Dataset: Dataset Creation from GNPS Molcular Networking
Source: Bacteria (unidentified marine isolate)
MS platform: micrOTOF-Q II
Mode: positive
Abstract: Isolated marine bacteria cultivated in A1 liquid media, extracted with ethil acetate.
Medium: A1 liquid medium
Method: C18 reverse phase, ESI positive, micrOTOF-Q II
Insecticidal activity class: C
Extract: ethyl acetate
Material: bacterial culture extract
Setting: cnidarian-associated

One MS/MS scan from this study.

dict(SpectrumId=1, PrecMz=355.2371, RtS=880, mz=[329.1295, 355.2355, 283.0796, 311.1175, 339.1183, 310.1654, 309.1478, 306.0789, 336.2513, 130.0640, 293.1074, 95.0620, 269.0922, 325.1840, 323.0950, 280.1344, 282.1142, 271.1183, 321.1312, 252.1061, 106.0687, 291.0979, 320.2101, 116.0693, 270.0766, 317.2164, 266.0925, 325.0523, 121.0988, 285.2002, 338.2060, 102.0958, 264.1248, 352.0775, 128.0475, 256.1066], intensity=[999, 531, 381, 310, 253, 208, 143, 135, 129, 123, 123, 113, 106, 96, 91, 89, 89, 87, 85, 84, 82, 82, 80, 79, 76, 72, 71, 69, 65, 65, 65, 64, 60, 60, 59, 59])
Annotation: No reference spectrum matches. No confident formula. By mass alone: 130.0640 C9H8N+, 116.0693 C5H10NO2+.
